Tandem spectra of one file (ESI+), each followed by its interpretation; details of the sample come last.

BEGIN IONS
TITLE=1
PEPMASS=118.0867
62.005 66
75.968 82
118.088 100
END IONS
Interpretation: Ion formula probably C5H12NO2+. A better scan would help confirm this. Some main peaks are unassigned, so the spectrum may be mixed. It comes off at 0.4 min. Energy setting: 15.

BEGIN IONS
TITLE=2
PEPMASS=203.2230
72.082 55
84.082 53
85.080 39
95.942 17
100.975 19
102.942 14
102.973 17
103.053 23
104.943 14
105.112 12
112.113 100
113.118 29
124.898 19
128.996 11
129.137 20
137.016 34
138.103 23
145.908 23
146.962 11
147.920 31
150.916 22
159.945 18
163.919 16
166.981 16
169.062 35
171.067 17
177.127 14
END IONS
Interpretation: Ion formula probably C10H27N4+. Some main peaks are unassigned, so the spectrum may be mixed. It comes off at 0.5 min. Energy setting: 15.

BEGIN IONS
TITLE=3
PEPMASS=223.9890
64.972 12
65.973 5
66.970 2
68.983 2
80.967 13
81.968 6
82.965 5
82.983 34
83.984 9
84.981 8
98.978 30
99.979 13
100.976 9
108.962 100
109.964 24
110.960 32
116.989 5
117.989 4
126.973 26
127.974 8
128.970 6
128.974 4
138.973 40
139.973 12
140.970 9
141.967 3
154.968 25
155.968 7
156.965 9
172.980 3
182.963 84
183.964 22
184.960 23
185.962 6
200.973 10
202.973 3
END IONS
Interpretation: Reads as inorganic or metal-containing ion. Estimated probability 0.80. It comes off at 0.6 min. Energy setting: 15.

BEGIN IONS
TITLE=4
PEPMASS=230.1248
70.065 52 C4H8N+
71.049 7 C4H7O+
84.045 5 C4H6NO+
84.081 12 C5H10N+
86.991 6
96.080 5 C6H10N+
97.084 5
110.026 5 C5H4NO2+
111.057 5 C5H7N2O+
112.052 10 C4H6N3O+
114.057 7
114.067 9 C4H8N3O+
116.071 26 C5H10NO2+
121.036 5
125.073 15 C6H9N2O+
126.056 7 C6H8NO2+
126.092 5
136.074 4
140.071 5
142.087 56
143.091 7
151.088 6
166.095 7
166.100 8
168.064 5
168.143 9
170.082 7
171.076 5
184.109 27
186.114 6
188.103 100 C7H14N3O3+
189.103 5
196.061 68
197.061 6
213.099 18 C8H13N4O3+
230.122 5
END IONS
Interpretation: Ion formula probably C8H16N5O3+. Estimated probability 0.57. It comes off at 1.0 min. Energy setting: 15.

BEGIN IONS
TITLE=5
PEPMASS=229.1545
68.049 1
70.065 21 C4H8N+
84.080 1
96.082 9 C6H10N+
98.061 2
114.055 4 C5H8NO2+
114.092 6 C6H12NO+
116.070 2
124.075 2
126.091 1
142.087 50 C7H12NO2+
143.091 5
149.071 3 C8H9N2O+
166.097 3
170.084 2
184.108 5
196.059 2
229.155 100 C11H21N2O3+ precursor
END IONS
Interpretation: [M]+ of C11H21N2O3; best candidate, uncertain: Tmap, CC(C(=O)N1CCCC1C(=O)[O-])[N+](C)(C)C. Estimated probability 0.64. It comes off at 1.0 min. Energy setting: 15.
Ranked candidates: Tmap, CC(C(=O)N1CCCC1C(=O)[O-])[N+](C)(C)C as [M]+: 0.64; C[N+](C)(C)CCC(=O)N1CCCC1C(=O)O as [M]+ (in silico): 0.03; something else: 0.33

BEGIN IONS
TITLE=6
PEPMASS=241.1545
56.051 1 C3H6N+
70.066 3 C4H8N+
84.081 3 C5H10N+
85.030 1 C4H5O2+
120.045 1 C7H6NO+
123.063 1
126.055 5 C6H8NO2+
126.098 1
128.107 3 C7H14NO+
134.034 1
134.062 1
135.031 1
136.039 9
136.077 1 C8H10NO+
138.056 1 C7H8NO2+
138.093 1 C8H12NO+
144.104 2
152.071 4 C8H10NO2+
158.081 1 C7H12NO3+
164.058 1
165.065 4
168.086 1
168.101 1
178.098 1
179.052 1
180.090 1
182.116 2
194.088 1
196.061 1
196.098 12 C10H14NO3+
196.237 1
197.097 1
197.139 1
198.112 1 C10H16NO3+
213.160 1 C11H21N2O2+
241.155 100 C12H21N2O3+ precursor
END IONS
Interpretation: Ion formula probably C12H21N2O3+. The call may need more than this one scan. Estimated probability 0.82. It comes off at 1.1 min. Energy setting: 15.

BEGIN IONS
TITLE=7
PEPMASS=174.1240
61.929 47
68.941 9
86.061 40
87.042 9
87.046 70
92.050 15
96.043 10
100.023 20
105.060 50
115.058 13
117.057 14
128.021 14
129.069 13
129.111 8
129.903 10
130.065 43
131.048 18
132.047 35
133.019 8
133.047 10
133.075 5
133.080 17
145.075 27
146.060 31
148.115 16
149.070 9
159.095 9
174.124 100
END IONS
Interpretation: Low-mass fragments fit 86.061 C4H8NO+. It comes off at 1.2 min. Energy setting: 15.

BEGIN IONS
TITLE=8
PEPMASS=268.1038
84.082 5 C5H10N+
96.045 5 C5H6NO+
110.096 2
114.066 3
119.035 8
130.087 4
136.062 100 C5H6N5+ protonated adenine
137.058 3
137.066 6
153.067 2
158.082 4
166.098 11 C8H12N3O+
229.129 4
END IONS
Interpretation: [M+H]+ of C10H13N5O4, probably Adenosine, Nc1ncnc2c1ncn2C1OC(CO)C(O)C1O. Estimated probability 0.72. It comes off at 1.3 min. Energy setting: 15.
Ranked candidates for C10H13N5O4 [M+H]+: Adenosine, Nc1ncnc2c1ncn2C1OC(CO)C(O)C1O: 0.72; something else: 0.28

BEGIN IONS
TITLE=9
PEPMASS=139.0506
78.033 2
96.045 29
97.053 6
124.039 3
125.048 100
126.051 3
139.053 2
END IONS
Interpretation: Ion formula probably C6H7N2O2+. It comes off at 1.5 min. Energy setting: 15.

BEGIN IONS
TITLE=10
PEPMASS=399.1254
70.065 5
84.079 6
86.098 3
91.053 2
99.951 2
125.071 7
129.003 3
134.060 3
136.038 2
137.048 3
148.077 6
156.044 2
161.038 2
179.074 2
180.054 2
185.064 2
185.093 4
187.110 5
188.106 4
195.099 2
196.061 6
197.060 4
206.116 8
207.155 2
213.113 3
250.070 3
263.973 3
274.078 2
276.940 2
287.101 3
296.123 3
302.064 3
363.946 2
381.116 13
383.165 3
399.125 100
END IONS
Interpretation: Losses from the precursor: H2O to 381.116. Low-mass fragments fit 86.098 C5H12N+, 70.065 C4H8N+. Often a marker: 86.098 (leucine or isoleucine immonium), 70.065 (proline immonium); isomers are possible. It comes off at 1.7 min. Energy setting: 15.

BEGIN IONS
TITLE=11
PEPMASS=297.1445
126.056 23 C6H8NO2+
138.055 3
152.071 2
164.071 18 C9H10NO2+
192.102 100 C11H14NO2+
193.105 11
194.118 16 C11H16NO2+
210.113 22 C11H16NO3+
211.116 2
211.144 2
253.155 2
255.134 12 C12H19N2O4+
297.145 41 C14H21N2O5+ precursor
END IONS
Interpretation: Ion formula probably C14H21N2O5+. Likely class: Carboxylic acids and derivatives. Estimated probability 0.68. It comes off at 1.9 min. Energy setting: 15.
Ranked candidates for C14H20N2O5 [M+H]+: CC(=O)NC(CCCCn1cc(O)c(=O)cc1C)C(=O)O (in silico): 0.09; CC(=O)NC(CCCCn1ccc(=O)c(O)c1C)C(=O)O (in silico): 0.04; something else: 0.87

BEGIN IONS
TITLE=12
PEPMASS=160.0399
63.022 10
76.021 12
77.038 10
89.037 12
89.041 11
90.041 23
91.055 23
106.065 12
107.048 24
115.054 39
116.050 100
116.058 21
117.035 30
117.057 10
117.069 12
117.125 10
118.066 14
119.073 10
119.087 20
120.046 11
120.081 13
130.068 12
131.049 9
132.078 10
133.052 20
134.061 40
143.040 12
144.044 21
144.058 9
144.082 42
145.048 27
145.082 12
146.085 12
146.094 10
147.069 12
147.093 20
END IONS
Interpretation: Ion formula probably C9H6NO2+. A better scan would help confirm this. Some main peaks are unassigned, so the spectrum may be mixed. It comes off at 2.0 min. Energy setting: 15.

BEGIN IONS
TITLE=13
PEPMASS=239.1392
78.037 56
82.066 51 C5H8N+
84.046 27
91.054 56 C7H7+
104.050 27 C7H6N+
105.035 34 C7H5O+
105.071 68 C8H9+
106.068 26
107.053 33
110.061 57 C6H8NO+
112.076 38 C6H10NO+
115.055 32 C9H7+
117.071 28 C9H9+
119.085 35 C9H11+
121.078 34 C7H9N2+
123.079 31
124.036 30
125.061 47 C7H9O2+
130.067 56 C9H8N+
134.061 54 C8H8NO+
136.074 27
137.097 74 C9H13O+
138.054 35 C7H8NO2+
142.005 29
143.047 30 C5H7N2O3+
149.072 26 C8H9N2O+
150.065 27
151.050 46 C7H7N2O2+
157.064 54 C11H9O+
161.072 34 C9H9N2O+
182.069 31
194.116 100
196.055 52
207.062 41
220.102 40
221.144 27
END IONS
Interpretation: Likely formula C12H18N2O3 ([M+H]+, ion C12H19N2O3+). A better scan would help confirm this. Estimated probability 0.90. It comes off at 2.3 min. Energy setting: 15.
Ranked candidates for C12H18N2O3 [M+H]+: CC(=O)NC(CCCCn1cccc1)C(=O)O (in silico): 0.19; something else: 0.81

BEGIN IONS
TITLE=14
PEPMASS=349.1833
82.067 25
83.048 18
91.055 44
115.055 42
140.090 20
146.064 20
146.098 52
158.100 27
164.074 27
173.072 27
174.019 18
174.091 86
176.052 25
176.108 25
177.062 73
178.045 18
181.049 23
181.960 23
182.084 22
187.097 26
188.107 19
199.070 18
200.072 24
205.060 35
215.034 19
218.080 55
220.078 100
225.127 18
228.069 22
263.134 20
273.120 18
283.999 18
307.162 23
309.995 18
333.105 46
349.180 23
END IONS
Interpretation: Ion formula probably C14H30NaO8+. This ion alone may not settle the call. Some main peaks are unassigned, so the spectrum may be mixed. It comes off at 2.3 min. Energy setting: 15.

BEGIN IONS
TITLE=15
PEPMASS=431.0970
199.076 5 C13H11O2+
255.065 100 C15H11O4+
256.069 16
END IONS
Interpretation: Likely formula C21H18O10 ([M+H]+, ion C21H19O10+). Likely class: Isoflavonoids. Estimated probability 0.84. It comes off at 2.4 min. Energy setting: 15.
Ranked candidates for C21H18O10 [M+H]+: daidzein-7-o-glucuronide, O=C(O)C1OC(Oc2ccc3c(=O)c(-c4ccc(O)cc4)coc3c2)C(O)C(O)C1O: 0.49; Daidzein 4'-O-glucuronide, O=C(O)C1OC(Oc2ccc(-c3coc4cc(O)ccc4c3=O)cc2)C(O)C(O)C1O: 0.06; something else: 0.45

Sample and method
Instrument: Waters SYNAPT G2-S
